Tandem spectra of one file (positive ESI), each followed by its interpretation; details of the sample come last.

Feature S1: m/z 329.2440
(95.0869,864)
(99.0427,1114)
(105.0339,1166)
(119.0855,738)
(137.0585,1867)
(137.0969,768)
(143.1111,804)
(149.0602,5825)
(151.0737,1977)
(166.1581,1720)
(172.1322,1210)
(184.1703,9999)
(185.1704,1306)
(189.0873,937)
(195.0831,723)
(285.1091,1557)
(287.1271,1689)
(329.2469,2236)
Low-mass fragments fit 137.0969 C9H13O+, 119.0855 C9H11+. Tentative formulas, best first: C17H33N2O4+ (score 0.12, explains 38%). RT = 3.1 min

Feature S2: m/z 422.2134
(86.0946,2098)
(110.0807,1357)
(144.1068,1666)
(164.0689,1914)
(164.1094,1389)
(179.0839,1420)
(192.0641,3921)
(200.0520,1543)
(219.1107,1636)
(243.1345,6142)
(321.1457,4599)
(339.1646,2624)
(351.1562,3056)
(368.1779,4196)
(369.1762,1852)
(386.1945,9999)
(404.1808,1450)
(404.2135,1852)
Unassigned. RT = 2.1 min

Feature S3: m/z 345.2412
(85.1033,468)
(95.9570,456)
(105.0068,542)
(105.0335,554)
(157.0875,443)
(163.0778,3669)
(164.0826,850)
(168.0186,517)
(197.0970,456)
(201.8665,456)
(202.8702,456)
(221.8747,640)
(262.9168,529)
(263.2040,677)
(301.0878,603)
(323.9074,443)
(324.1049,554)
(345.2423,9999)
Ion formula probably C20H34NaO3+. This scan alone may not settle the call. RT = 6.8 min

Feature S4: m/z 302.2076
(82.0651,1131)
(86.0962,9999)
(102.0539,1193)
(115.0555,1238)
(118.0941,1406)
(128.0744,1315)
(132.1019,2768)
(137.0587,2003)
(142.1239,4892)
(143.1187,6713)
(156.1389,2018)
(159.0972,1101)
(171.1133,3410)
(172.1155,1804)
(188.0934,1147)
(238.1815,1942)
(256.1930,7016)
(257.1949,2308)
Low-mass fragments fit 171.1133 C8H15N2O2+, 156.1389 C9H18NO+, 143.1187 C7H15N2O+, 86.0962 C5H12N+, 82.0651 C5H8N+. Often a marker: 86.0962 (leucine or isoleucine immonium); isomers are possible. RT = 2.8 min

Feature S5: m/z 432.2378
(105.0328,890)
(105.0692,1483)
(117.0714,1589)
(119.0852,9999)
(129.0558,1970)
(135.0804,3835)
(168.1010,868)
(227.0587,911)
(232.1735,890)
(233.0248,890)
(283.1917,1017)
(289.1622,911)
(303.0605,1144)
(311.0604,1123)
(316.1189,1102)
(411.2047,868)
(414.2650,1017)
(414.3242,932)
Composition C24H34NO6+; not identified further. This scan alone may not settle the call. Estimated probability 0.93. RT = 4.5 min.
Peak assignments: 316.1189 = C17H18NO5+; 283.1917 = C16H27O4+; 135.0804 = C9H11O+; 129.0558 = C6H9O3+; 119.0852 = C9H11+; 105.0692 = C8H9+; 105.0328 = C7H5O+

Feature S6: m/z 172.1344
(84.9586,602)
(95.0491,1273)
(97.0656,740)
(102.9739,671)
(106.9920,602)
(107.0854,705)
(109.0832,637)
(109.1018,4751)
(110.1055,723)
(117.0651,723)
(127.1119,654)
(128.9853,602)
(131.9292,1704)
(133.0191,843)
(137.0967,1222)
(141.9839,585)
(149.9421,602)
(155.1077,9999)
Ion formula probably C9H18NO2+. Estimated probability 0.80. RT = 3.8 min.
Peak assignments: 155.1077 = C9H15O2+ (NH3 lost); 137.0967 = C9H13O+ (H2O + NH3 lost); 127.1119 = C8H15O+ (CH3NO lost); 109.1018 = C8H13+ (CH5NO2 lost); 107.0854 = C8H11+ (CH7NO2 lost); 97.0656 = C6H9O+ (C3H9NO lost); 95.0491 = C6H7O+ (C3H11NO lost)

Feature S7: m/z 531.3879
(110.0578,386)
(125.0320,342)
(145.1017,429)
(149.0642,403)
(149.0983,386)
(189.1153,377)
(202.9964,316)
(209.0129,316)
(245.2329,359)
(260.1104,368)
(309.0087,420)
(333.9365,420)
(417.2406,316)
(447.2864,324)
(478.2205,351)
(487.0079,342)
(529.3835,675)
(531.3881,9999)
Ion formula probably C27H56NaO8+. This ion alone may not settle the call. RT = 6.5 min

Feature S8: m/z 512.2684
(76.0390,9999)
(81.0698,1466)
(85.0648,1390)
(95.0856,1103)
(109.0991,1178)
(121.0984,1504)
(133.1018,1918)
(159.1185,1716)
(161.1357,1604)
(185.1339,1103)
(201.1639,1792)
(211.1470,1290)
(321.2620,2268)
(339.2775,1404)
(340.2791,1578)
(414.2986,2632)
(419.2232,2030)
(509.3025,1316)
Ion formula probably C26H42NO7S+. Likely class: Steroids and steroid derivatives. Estimated probability 0.68. RT = 3.7 min.
Peak assignments: 321.2620 = C21H37S+; 201.1639 = C15H21+; 161.1357 = C9H21S+; 133.1018 = C10H13+; 95.0856 = C7H11+; 85.0648 = C5H9O+; 81.0698 = C6H9+; 76.0390 = C2H6NO2+

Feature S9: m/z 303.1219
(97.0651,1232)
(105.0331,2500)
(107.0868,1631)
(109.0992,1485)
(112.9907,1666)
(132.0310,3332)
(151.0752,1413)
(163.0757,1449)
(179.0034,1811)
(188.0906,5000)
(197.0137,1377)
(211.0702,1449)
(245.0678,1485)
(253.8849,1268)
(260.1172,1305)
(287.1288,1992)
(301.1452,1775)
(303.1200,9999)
Ion formula probably C15H20NaO5+. This scan alone may not settle the call. Much of the strong signal is not assigned to this ion. RT = 4.4 min

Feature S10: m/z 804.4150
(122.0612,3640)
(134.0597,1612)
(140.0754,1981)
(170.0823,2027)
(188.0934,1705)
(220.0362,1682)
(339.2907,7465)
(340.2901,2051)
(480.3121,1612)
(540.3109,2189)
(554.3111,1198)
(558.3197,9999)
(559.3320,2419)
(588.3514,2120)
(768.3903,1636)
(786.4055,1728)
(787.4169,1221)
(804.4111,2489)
Losses from the precursor: H2O to 786.4055, 2 H2O to 768.3903. RT = 4.9 min

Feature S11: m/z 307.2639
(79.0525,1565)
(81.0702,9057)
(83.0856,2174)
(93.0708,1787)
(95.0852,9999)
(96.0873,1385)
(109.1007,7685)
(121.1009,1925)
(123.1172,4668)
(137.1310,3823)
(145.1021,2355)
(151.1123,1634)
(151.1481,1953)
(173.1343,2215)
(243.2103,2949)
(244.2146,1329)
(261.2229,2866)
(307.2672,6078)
Tentative formulas, best first: C20H35O2+ (score 0.80, explains 68%). Top candidate: [M+H]+ of C20H34O2. Under C20H35O2+: fragments: 261.2229 C18H29O+, 243.2103 C18H27+, 151.1481 C11H19+, 151.1123 C10H15O+, 145.1021 C11H13+, 123.1172 C9H15+, 121.1009 C9H13+, 109.1007 C8H13+, 95.0852 C7H11+, 93.0708 C7H9+, 83.0856 C6H11+, 81.0702 C6H9+. RT = 6.6 min

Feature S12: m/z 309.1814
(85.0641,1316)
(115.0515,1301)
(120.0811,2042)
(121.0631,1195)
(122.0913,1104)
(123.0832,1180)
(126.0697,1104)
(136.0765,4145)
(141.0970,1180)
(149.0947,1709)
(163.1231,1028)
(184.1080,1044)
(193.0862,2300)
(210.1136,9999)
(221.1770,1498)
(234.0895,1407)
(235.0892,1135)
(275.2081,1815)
Ion formula probably C16H25N2O4+. Estimated probability 0.80. RT = 2.8 min.
Peak assignments: 234.0895 = C13H14O4+•; 221.1770 = C14H23NO+•; 210.1136 = C11H16NO3+ (C5H9NO lost); 193.0862 = C11H13O3+; 163.1231 = C10H15N2+; 136.0765 = C8H10NO+; 120.0811 = C8H10N+; 85.0641 = C5H9O+

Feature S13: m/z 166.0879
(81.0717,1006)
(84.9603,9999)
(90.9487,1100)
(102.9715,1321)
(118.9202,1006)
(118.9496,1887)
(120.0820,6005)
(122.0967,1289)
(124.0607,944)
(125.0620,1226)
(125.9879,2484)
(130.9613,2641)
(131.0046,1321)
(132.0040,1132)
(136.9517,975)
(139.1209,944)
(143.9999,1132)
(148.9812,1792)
Losses from the precursor: CO2 to 122.0967, CH2O2 to 120.0820. Low-mass fragments fit 122.0967 C8H12N+. RT = 2.1 min

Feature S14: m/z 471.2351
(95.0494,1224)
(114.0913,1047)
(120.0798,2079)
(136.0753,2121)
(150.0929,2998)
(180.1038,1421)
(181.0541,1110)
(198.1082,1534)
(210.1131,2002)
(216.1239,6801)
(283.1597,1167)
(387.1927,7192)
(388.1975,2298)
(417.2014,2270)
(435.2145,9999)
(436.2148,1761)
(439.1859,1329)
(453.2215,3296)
Losses from the precursor: 2 H2O to 435.2145, 3 H2O to 417.2014. Low-mass fragments fit 95.0494 C6H7O+. RT = 2.8 min

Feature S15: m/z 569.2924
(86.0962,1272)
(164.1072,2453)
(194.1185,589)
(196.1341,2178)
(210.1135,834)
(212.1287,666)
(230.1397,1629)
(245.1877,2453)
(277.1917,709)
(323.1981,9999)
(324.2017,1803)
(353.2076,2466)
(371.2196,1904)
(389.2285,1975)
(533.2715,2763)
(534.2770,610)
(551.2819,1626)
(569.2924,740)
Losses from the precursor: H2O to 551.2819, 2 H2O to 533.2715, C6H12O6 to 389.2285. Low-mass fragments fit 164.1072 C10H14NO+, 86.0962 C5H12N+. RT = 2.7 min

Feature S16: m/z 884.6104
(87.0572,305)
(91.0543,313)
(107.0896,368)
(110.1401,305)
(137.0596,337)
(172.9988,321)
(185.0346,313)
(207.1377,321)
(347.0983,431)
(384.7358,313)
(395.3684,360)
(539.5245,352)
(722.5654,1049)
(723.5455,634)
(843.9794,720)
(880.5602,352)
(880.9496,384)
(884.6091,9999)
Composition C46H87NNaO13+; not identified further. This ion alone may not settle the call. RT = 8.4 min

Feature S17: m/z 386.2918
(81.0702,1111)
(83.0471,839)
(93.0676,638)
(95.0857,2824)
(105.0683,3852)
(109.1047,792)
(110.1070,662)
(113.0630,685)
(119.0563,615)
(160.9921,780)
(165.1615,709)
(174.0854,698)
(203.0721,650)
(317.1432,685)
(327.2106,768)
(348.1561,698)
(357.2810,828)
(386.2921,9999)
Ion formula probably C21H40NO5+. RT = 4.0 min

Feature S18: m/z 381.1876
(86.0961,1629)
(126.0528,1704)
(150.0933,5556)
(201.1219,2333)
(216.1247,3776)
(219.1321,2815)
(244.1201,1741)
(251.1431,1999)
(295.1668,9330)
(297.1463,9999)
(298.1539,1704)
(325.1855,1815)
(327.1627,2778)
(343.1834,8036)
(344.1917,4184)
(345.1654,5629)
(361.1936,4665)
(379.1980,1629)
Losses from the precursor: 2 H2O to 345.1654. Low-mass fragments fit 86.0961 C5H12N+. Often a marker: 86.0961 (leucine or isoleucine immonium); isomers are possible. Tentative formulas, best first: C15H29N2O9+ (score 0.09, explains 46%). RT = 2.1 min

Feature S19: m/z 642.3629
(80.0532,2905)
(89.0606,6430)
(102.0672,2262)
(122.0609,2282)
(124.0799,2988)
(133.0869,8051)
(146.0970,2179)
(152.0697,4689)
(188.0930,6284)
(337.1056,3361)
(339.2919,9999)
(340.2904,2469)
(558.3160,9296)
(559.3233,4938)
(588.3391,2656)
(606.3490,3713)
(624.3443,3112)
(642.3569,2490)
Low-mass fragments fit 146.0970 C10H12N+, 133.0869 C6H13O3+, 122.0609 C7H8NO+. Often a marker: 133.0869 (polyethylene glycol unit); isomers are possible. RT = 5.1 min

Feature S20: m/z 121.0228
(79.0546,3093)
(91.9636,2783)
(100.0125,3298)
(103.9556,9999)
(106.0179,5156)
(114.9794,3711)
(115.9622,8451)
Likely inorganic or metal-containing ion. Estimated probability 0.65. RT = 8.4 min

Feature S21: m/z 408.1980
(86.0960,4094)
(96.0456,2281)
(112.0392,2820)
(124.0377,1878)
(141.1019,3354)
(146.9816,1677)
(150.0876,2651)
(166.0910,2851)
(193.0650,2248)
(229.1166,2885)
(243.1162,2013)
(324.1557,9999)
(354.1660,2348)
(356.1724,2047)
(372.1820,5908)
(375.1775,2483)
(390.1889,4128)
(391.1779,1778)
Losses from the precursor: 3 H2O to 354.1660. Low-mass fragments fit 112.0392 C5H6NO2+, 86.0960 C5H12N+. Often a marker: 86.0960 (leucine or isoleucine immonium); isomers are possible. RT = 2.4 min

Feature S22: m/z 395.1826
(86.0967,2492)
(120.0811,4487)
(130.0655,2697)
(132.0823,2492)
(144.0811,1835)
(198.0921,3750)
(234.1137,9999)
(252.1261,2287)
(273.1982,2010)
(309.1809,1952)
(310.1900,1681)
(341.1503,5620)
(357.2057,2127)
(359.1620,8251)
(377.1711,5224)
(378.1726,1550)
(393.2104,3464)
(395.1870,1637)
Likely formula C19H26N2O7 ([M+H]+, ion C19H27N2O7+). Likely class: Carboxylic acids and derivatives. Estimated probability 0.89. RT = 2.8 min.
Peak assignments: 377.1711 = C19H25N2O6+ (H2O lost); 359.1620 = C19H23N2O5+ (2 H2O lost); 341.1503 = C19H21N2O4+ (3 H2O lost); 310.1900 = C16H26N2O4+•; 309.1809 = C16H25N2O4+ (C3H2O3 lost); 252.1261 = C16H16N2O+•; 234.1137 = C13H16NO3+; 198.0921 = C13H12NO+; 144.0811 = C10H10N+; 130.0655 = C9H8N+; 120.0811 = C8H10N+; 86.0967 = C5H12N+

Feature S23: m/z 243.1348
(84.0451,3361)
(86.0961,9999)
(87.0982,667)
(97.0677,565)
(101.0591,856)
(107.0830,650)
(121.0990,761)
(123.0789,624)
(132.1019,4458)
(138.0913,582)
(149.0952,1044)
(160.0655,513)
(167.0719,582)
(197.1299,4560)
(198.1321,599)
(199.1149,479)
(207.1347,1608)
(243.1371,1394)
Ion formula probably C11H19N2O4+. This ion alone may not settle the call. Estimated probability 0.87. RT = 2.8 min.
Peak assignments: 243.1371 = C11H19N2O4+ precursor; 138.0913 = C8H12NO+; 132.1019 = C6H14NO2+; 101.0591 = C5H9O2+; 86.0961 = C5H12N+; 84.0451 = C4H6NO+

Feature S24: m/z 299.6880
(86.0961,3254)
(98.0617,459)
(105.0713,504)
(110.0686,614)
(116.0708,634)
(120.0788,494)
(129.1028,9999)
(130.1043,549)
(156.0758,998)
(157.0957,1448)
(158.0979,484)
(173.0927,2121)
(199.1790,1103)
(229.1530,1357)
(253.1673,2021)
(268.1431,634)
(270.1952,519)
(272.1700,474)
Low-mass fragments fit 86.0961 C5H12N+. Often a marker: 86.0961 (leucine or isoleucine immonium); isomers are possible. RT = 2.6 min

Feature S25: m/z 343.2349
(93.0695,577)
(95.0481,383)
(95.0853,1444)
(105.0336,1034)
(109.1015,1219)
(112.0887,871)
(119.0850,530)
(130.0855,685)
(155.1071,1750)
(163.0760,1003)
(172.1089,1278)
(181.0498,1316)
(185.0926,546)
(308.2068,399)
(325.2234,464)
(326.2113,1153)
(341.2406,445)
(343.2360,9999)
Losses from the precursor: H2O to 325.2234. Low-mass fragments fit 155.1071 C9H15O2+, 119.0850 C9H11+, 109.1015 C8H13+, 95.0853 C7H11+, 93.0695 C7H9+. RT = 3.0 min

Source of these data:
Organism: Homo sapiens
Acquired on: maXis
Clinical group: rotavirus vaccine responder
Cesarean delivery: No
Extract: 90% ethanol
Treatment: antibiotic use: <6 months
Material: stool
Title: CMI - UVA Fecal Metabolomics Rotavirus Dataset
Tags: CMI, GNPS, Fecal, Metabolomics
